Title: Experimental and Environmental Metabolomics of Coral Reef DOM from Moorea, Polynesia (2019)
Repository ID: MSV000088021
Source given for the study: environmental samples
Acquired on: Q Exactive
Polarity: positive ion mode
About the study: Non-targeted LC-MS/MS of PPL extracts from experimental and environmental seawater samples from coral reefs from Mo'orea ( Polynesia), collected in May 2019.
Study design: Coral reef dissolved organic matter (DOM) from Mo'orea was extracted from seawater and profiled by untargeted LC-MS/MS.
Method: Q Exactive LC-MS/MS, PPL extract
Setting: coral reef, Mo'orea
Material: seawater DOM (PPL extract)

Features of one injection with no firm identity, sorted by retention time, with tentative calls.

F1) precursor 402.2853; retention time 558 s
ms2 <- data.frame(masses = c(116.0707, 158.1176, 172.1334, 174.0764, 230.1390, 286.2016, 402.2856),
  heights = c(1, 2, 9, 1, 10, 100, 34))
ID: Fragments: 286.2016 C15H28NO4+, 230.1390 C11H20NO4+, 172.1334 C9H18NO2+. Tentative composition C21H40NO6+.

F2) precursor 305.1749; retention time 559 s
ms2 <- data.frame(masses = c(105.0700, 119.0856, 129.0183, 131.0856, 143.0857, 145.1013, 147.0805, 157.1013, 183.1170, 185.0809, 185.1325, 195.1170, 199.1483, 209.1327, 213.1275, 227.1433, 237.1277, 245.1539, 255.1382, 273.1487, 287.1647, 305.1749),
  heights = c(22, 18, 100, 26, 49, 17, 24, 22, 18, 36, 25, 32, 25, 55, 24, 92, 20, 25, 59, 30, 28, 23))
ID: Mass differences fit H2O to 287.1647, CH4O to 273.1487, C2H4O2 to 245.1539. Ion formula C18H25O4+; adduct and structure open. This scan alone may not settle the call.

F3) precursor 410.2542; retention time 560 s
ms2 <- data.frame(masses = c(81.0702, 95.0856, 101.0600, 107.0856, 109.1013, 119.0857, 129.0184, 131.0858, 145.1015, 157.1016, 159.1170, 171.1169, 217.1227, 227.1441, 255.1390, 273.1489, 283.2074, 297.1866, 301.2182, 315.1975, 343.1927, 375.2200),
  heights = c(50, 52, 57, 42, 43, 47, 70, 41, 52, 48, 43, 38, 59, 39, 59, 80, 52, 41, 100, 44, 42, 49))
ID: Likely formula C22H32O6 ([M+NH4]+, ion C22H36NO6+).

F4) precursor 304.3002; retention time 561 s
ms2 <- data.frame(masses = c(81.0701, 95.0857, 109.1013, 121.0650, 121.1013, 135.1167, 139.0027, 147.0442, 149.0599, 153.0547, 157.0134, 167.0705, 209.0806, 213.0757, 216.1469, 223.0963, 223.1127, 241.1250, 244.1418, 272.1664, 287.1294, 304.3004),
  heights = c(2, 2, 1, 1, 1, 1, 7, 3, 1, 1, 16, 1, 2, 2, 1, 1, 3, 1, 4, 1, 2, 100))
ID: Small ions: 109.1013 C8H13+, 95.0857 C7H11+, 81.0701 C6H9+. No formula scored well. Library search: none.

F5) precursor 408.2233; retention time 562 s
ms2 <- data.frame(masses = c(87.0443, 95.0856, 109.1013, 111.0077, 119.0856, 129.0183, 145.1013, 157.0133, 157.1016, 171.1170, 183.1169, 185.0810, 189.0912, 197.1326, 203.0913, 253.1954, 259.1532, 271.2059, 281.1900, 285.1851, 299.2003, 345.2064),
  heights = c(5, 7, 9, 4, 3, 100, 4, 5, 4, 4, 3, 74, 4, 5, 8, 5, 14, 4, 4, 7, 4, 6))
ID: Tentatively CCCCOC(=O)CC(O)(CC(=O)OCC(=O)OCC)C(=O)OCCCC or a related isomer (C18H30O9, [M+NH4]+). Likely class: Carboxylic acids and derivatives.

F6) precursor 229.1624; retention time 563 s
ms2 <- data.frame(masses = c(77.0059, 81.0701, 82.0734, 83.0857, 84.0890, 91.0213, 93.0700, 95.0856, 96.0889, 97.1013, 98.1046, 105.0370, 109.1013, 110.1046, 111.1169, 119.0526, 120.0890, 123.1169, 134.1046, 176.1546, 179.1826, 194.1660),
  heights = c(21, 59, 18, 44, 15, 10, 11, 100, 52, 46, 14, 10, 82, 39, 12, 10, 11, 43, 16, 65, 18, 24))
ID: Small ions: 109.1013 C8H13+, 95.0856 C7H11+, 81.0701 C6H9+. No formula scored well. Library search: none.

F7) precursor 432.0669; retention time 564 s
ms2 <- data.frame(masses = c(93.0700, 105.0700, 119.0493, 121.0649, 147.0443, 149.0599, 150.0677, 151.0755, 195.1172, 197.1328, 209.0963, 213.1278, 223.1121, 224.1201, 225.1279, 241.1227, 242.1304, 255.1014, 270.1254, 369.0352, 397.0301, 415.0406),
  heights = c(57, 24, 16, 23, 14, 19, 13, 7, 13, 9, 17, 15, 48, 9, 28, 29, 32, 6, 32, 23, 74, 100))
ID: Mass differences fit NH3 to 415.0406, H2O + NH3 to 397.0301. Main product ions: 415.0406 C18H16BrN4O3+, 397.0301 C18H14BrN4O2+, 93.0700 C7H9+. Tentative composition C18H19BrN5O3+.

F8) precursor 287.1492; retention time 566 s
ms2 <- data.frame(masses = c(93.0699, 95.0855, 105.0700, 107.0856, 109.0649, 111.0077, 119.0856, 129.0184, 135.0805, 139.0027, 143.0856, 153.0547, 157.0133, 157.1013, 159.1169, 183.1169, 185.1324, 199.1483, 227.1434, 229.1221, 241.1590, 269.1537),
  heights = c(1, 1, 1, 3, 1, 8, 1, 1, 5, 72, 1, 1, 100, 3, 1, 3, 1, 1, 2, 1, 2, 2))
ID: Likely formula C14H22O6 ([M+H]+, ion C14H23O6+). Likely class: Carboxylic acids and derivatives.

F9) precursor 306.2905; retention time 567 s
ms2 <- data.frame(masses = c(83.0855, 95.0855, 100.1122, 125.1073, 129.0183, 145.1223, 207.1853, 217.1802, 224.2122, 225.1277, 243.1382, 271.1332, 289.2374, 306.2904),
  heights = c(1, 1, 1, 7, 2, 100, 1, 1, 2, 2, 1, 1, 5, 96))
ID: Tentative composition C19H36N3+.

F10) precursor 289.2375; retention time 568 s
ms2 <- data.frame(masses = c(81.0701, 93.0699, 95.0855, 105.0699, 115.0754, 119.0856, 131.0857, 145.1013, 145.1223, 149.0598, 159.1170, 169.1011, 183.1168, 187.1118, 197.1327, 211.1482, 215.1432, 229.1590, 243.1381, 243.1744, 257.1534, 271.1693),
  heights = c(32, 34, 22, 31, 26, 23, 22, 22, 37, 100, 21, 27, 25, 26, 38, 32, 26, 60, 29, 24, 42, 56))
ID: Tentative composition C16H33O4+.

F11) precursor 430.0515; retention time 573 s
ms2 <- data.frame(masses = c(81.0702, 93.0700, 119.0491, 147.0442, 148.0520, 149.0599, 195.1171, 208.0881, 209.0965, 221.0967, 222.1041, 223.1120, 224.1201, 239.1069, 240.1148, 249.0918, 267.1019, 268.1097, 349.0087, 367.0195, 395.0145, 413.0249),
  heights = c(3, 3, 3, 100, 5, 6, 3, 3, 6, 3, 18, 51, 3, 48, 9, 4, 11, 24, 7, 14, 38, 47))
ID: Mass differences fit NH3 to 413.0249, H2O + NH3 to 395.0145. Tentative formulas, best first: C21H17ClNO5S+, score 0.13. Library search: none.

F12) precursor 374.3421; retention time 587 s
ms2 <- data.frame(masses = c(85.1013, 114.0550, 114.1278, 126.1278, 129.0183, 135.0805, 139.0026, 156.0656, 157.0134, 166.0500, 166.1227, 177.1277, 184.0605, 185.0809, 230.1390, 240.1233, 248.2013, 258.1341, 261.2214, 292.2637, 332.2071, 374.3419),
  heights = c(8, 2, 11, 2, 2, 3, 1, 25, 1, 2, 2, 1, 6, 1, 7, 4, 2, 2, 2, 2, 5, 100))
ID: Likely formula C25H43NO ([M+H]+, ion C25H44NO+).

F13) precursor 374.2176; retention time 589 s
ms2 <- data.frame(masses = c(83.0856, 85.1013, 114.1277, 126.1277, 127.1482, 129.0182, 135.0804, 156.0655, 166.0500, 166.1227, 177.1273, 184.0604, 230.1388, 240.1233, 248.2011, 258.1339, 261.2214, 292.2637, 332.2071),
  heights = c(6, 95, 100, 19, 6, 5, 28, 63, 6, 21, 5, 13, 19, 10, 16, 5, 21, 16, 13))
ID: Mass differences fit C2H2O to 332.2071. Likely formula C18H31NO7 ([M+H]+, ion C18H32NO7+).

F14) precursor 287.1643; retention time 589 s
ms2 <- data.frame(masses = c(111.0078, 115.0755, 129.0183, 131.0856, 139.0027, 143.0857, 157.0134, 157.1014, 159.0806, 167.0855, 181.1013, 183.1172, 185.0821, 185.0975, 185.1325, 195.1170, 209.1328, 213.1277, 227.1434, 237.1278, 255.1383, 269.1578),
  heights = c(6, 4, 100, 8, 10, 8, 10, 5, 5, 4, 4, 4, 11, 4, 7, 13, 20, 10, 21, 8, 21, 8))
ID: Mass differences fit CH4O to 255.1383, C2H4O2 to 227.1434. Ion formula C18H23O3+; adduct and structure open. This scan alone may not settle the call. Much of the strong signal is not assigned to this ion.

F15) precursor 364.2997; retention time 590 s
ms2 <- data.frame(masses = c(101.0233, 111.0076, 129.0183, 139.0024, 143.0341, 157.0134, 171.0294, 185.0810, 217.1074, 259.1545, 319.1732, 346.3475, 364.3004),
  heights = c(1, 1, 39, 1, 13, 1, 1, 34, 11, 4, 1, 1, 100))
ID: Small ions: 143.0341 C6H7O4+, 129.0183 C5H5O4+. No formula scored well. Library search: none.

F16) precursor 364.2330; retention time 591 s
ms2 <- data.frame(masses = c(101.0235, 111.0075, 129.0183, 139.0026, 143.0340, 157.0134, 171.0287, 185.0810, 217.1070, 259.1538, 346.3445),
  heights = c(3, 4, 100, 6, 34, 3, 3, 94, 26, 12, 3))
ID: Peaks explained: 217.1070 C10H17O5+, 185.0810 C9H13O4+, 143.0340 C6H7O4+, 129.0183 C5H5O4+. Tentatively CCCCOC(=O)CC(O)(CC(=O)OCCC)C(=O)OCCCC or a related isomer (C17H30O7, [M+NH4]+). Likely class: Carboxylic acids and derivatives.
Chance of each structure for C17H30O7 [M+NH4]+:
CCCCOC(=O)CC(O)(CC(=O)OCCC)C(=O)OCCCC: 0.41
CCCCOC(=O)CC(O)(CC(=O)OCCCC)C(=O)OCCC (in silico): 0.04
CCCCOC(=O)CC(CC(=O)OC)(OCCCC)C(=O)OCC: 0.04
not listed: 0.51

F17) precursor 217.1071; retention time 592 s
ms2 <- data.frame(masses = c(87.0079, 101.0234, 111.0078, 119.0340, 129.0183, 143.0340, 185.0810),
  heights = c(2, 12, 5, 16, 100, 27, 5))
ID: Fragment formulas: 185.0810 C9H13O4+, 143.0340 C6H7O4+, 129.0183 C5H5O4+, 119.0340 C4H7O4+, 111.0078 C5H3O3+, 101.0234 C4H5O3+. Tentative composition C10H17O5+. Likely class: Keto acids and derivatives.

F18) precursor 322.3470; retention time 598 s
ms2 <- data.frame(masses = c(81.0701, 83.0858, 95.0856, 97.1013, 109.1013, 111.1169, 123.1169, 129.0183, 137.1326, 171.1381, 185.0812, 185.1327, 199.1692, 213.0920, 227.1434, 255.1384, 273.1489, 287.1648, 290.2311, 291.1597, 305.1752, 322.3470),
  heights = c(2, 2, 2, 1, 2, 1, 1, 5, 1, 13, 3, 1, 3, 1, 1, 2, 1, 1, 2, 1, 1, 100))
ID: Tentative composition C22H44N+. This ion alone may not settle the call.

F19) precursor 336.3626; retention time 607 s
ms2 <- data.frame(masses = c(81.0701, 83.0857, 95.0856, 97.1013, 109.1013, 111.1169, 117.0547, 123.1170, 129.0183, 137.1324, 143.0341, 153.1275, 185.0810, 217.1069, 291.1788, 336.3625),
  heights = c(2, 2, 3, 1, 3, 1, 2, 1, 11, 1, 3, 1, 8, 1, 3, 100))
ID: Small ions: 129.0183 C5H5O4+, 109.1013 C8H13+, 95.0856 C7H11+. No formula scored well. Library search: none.

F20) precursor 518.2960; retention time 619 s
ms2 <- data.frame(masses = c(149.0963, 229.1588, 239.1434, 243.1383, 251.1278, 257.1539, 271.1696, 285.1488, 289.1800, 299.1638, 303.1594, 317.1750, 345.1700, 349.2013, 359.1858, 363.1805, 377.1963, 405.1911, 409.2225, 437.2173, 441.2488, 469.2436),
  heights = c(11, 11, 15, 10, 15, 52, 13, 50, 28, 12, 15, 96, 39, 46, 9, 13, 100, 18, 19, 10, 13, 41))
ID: Ion formula C25H44NO10+; adduct and structure open. This scan alone may not settle the call. Much of the strong signal is not assigned to this ion.

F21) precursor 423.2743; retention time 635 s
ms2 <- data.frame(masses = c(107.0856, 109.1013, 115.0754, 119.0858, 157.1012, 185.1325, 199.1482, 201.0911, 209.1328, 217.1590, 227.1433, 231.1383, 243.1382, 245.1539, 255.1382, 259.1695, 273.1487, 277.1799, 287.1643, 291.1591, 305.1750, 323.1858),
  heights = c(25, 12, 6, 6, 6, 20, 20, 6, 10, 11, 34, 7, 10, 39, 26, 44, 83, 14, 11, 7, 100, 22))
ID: Assigned ions: 323.1858 C18H27O5+, 305.1750 C18H25O4+, 259.1695 C17H23O2+, 245.1539 C16H21O2+, 227.1433 C16H19O+, 107.0856 C8H11+. Likely formula C24H38O6 ([M+H]+, ion C24H39O6+).

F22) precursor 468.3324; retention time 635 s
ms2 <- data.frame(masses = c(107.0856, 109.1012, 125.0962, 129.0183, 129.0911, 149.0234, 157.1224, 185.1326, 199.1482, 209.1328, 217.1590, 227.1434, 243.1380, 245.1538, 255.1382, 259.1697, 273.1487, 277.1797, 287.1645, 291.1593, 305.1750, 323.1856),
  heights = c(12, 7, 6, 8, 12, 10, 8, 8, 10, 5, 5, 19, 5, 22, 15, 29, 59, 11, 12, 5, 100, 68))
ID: Ion formula C26H46NO6+; adduct and structure open. This scan alone may not settle the call.
